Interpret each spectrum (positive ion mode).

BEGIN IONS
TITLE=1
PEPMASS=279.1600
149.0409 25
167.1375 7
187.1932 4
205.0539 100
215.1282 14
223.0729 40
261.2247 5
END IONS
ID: Best ion formula, uncertain: C16H23O4+. A better scan would help confirm this. Some main peaks are unassigned, so the spectrum may be mixed. RT = 12.2 min

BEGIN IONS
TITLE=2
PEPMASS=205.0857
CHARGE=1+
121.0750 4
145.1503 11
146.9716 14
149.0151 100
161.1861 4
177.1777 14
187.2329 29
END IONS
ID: Best ion formula, uncertain: C12H13O3+. A better scan would help confirm this. Some main peaks are unassigned, so the spectrum may be mixed. RT = 12.5 min

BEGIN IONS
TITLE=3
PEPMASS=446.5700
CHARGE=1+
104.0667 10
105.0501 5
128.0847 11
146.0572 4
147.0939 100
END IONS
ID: Reads as siloxane background ion. A better scan would help confirm this. RT = 11.7 min

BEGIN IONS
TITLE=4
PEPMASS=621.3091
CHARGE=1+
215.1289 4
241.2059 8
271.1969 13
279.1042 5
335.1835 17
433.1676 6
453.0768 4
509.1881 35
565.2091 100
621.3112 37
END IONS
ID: Ion formula C33H51O7P2+; adduct and structure open. A better scan would help confirm this. RT = 12.1 min

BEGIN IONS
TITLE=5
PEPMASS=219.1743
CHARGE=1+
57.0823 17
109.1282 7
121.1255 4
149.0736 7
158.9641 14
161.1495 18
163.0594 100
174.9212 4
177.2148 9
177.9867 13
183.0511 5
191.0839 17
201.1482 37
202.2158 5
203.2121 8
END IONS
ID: Best ion formula, uncertain: C15H23O+. A better scan would help confirm this. Some main peaks are unassigned, so the spectrum may be mixed. RT = 12.5 min

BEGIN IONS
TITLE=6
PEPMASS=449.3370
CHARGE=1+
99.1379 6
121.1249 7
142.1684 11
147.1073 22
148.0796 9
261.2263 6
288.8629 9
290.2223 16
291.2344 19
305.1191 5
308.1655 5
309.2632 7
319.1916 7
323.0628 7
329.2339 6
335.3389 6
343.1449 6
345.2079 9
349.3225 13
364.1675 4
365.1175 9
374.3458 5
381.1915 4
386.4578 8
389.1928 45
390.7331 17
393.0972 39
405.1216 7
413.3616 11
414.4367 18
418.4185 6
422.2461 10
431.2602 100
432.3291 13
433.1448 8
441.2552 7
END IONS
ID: Best ion formula, uncertain: C26H45N2O4+. A better scan would help confirm this. Some main peaks are unassigned, so the spectrum may be mixed. RT = 11.9 min

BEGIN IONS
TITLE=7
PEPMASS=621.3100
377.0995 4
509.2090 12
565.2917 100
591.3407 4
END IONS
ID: Ion formula C33H51O7P2+; adduct and structure open. A better scan would help confirm this. Some main peaks are unassigned, so the spectrum may be mixed. RT = 12.9 min

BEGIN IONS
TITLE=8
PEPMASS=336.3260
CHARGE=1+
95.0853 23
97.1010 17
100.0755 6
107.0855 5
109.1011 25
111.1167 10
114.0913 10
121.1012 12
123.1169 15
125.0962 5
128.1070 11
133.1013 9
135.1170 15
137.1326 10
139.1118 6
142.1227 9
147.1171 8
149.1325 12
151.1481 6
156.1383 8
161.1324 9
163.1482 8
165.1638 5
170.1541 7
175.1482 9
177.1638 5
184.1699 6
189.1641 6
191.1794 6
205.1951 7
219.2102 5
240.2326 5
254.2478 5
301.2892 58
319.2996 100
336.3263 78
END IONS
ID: A weak lead: FA 22:2 amide, C22H41NO, [M+H]+. RT = 12.3 min.
Fragment ions: 95.0853 = C7H11+; 97.1010 = C7H13+; 100.0755 = C5H10NO+; 107.0855 = C8H11+; 109.1011 = C8H13+; 111.1167 = C8H15+; 114.0913 = C6H12NO+; 121.1012 = C9H13+; 123.1169 = C9H15+; 125.0962 = C8H13O+; 128.1070 = C7H14NO+; 133.1013 = C10H13+; 135.1170 = C10H15+; 137.1326 = C10H17+; 139.1118 = C9H15O+; 142.1227 = C8H16NO+; 147.1171 = C11H15+; 149.1325 = C11H17+; 151.1481 = C11H19+; 156.1383 = C9H18NO+; 161.1324 = C12H17+; 163.1482 = C12H19+; 165.1638 = C12H21+; 170.1541 = C10H20NO+; 175.1482 = C13H19+; 177.1638 = C13H21+; 184.1699 = C11H22NO+; 191.1794 = C14H23+; 205.1951 = C15H25+; 219.2102 = C16H27+; 240.2326 = C15H30NO+ (C7H12 lost); 254.2478 = C16H32NO+ (C6H10 lost); 301.2892 = C22H37+ (H2O + NH3 lost); 319.2996 = C22H39O+ (NH3 lost); 336.3263 = precursor

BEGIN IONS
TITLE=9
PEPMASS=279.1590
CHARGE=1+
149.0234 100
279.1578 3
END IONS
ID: C16H23O4+; most likely C16H22O4 as [M+H]+. No structure assigned. A better scan would help confirm this. RT = 12.7 min.
Possible structures for C16H22O4 [M+H]+ (probability): Octyl hydrogen phthalate, CCCCCCCCOC(=O)c1ccccc1C(=O)O, p=0.14; Dibutyl phthalate, CCCCOC(=O)c1ccccc1C(=O)OCCCC, p=0.06; Diisobutyl phthalate, CC(C)COC(=O)c1ccccc1C(=O)OCC(C)C, p=0.05; something else, p=0.75
Fragment ions: 149.0234 = C8H5O3+; 279.1578 = precursor

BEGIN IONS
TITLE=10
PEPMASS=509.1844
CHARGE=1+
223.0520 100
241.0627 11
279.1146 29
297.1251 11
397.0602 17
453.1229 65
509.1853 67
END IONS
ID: Reads as metal adduct ion. RT = 12.1 min

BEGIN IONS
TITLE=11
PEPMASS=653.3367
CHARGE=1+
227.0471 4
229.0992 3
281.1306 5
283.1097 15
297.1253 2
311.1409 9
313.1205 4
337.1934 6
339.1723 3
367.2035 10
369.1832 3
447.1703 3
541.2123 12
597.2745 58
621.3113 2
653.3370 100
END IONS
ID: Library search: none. Ranked ion formulas (unconfirmed): C34H55O8P2+ (score 0.55, explains 100%). If right, neutral C34H54O8P2, [M+H]+. Under C34H55O8P2+: main product ions: 597.2745 C30H47O8P2+, 541.2123 C26H39O8P2+, 447.1703 C20H33O7P2+, 369.1832 C19H30O5P+, 367.2035 C20H32O4P+, 339.1723 C18H28O4P+, 337.1934 C19H30O3P+, 313.1205 C15H22O5P+, 311.1409 C16H24O4P+, 297.1253 C15H22O4P+, 283.1097 C14H20O4P+, 281.1306 C15H22O3P+, 229.0992 C11H18O3P+, 227.0471 C10H12O4P+. Precursor loses C4H8 to 597.2745. RT = 11.8 min

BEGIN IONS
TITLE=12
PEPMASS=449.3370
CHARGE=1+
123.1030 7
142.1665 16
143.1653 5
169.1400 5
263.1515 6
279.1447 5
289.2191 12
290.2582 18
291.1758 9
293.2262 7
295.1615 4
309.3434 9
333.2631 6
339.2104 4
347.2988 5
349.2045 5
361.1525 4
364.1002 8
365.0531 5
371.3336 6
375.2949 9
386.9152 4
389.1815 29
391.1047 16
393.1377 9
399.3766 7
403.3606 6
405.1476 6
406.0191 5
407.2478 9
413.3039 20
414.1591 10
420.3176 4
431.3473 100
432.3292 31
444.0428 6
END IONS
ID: Best ion formula, uncertain: C26H45N2O4+. A better scan would help confirm this. Some main peaks are unassigned, so the spectrum may be mixed. RT = 12.6 min

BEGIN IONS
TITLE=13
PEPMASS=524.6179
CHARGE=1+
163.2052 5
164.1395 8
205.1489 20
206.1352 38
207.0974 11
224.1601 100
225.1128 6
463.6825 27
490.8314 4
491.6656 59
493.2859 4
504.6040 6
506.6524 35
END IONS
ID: Reads as inorganic or metal-containing ion. A better scan would help confirm this. RT = 11.8 min

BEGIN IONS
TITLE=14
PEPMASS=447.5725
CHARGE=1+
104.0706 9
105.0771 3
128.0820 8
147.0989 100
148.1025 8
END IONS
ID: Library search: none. Formula: undetermined. Small ions: 128.0820 C5H10N3O+, 104.0706 C4H10NO2+. RT = 11.7 min

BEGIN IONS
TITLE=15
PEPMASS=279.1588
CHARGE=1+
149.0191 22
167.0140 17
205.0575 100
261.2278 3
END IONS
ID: Best ion formula, uncertain: C16H23O4+. Some main peaks are unassigned, so the spectrum may be mixed. RT = 11.6 min

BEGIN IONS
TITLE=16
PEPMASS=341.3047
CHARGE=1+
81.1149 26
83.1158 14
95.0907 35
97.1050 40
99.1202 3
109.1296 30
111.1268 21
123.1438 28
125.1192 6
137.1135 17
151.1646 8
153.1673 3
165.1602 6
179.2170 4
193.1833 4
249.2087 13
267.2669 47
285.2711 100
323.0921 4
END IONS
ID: Best ion formula, uncertain: C21H41O3+. Some main peaks are unassigned, so the spectrum may be mixed. RT = 11.7 min

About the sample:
MS platform: LTQ Velos ETD
Sample: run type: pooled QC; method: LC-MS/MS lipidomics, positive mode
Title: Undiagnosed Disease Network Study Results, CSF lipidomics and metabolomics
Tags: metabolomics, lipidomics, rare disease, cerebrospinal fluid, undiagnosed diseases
